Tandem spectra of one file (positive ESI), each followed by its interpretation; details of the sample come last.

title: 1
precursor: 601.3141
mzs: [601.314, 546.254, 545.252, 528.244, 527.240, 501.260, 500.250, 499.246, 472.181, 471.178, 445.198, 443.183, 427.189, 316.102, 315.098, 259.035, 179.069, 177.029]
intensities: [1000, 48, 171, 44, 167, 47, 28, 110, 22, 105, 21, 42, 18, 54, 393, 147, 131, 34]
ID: Ion C28H51NaO10P+, likely [M+Na]+ of C28H51O10P; structure open. This scan alone may not settle the call. Estimated probability 0.79. Retention 8.2 min.
Annotated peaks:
  601.314 precursor
  545.252 C24H43NaO10P+ (C4H8 lost)
  527.240 C24H41NaO9P+ (C4H10O lost)
  471.178 C20H33NaO9P+
  443.183 C19H33NaO8P+
  427.189 C19H33NaO7P+
  177.029 C4H11NaO4P+

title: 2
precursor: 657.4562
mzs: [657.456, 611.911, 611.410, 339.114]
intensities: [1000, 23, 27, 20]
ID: The ion is C34H66NaO10+. This scan alone may not settle the call. Retention 8.5 min.

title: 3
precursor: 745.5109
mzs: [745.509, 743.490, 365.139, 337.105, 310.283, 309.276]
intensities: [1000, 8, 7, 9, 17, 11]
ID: Tentative composition C38H74NaO12+. This ion alone may not settle the call. Retention 8.4 min.

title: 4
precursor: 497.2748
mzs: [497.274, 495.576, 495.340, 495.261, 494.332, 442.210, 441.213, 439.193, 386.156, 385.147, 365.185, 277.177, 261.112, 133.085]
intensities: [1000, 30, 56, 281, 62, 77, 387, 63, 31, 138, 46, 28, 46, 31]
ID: Tentative composition C24H41N4O5S+. This scan alone may not settle the call. Retention 8.1 min.

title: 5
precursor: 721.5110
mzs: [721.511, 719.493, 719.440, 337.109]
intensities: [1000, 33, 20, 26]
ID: Tentative composition C36H74NaO12+. This ion alone may not settle the call. Retention 8.0 min.

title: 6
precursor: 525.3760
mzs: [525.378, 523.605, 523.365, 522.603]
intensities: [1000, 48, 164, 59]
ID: The ion is C28H54NaO7+. This scan alone may not settle the call. Retention 8.6 min.

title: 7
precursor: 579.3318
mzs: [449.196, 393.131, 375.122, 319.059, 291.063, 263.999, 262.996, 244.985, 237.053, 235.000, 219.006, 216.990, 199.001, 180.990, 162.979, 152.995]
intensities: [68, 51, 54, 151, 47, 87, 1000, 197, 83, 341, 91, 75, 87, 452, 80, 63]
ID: Ion C28H52O10P+, likely [M+H]+ of C28H51O10P; structure open. This scan alone may not settle the call. Estimated probability 0.77. Retention 8.2 min.
Annotated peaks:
  449.196 C20H34O9P+
  393.131 C16H26O9P+
  244.985 C8H6O7P+
  216.990 C7H6O6P+
  180.990 C4H6O6P+
  162.979 C4H4O5P+
  152.995 C3H6O5P+
Candidates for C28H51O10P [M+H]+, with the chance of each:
  CCCCOC(=O)CC(C(=O)OCCCC)P(=O)(OCCCC)C(CC(=O)OCCCC)C(=O)OCCCC (in silico) 0.13
  none of these 0.87

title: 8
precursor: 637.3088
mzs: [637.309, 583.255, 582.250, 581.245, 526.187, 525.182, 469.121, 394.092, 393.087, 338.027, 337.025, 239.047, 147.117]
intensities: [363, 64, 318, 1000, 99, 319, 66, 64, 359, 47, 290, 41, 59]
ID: Mass differences fit C4H8 to 581.245. Tentative formulas, best first: C29H49O15+ 0.47. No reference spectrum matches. Retention 8.3 min.

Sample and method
Organism: Homo sapiens
Mass spectrometer: maXis
Preparation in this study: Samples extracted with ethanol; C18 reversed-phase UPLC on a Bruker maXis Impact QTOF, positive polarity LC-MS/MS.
Clinical group: healthy late preterm infant
Material: skin swab
Method: C18 RP-UPLC maXis Impact positive mode
Accession: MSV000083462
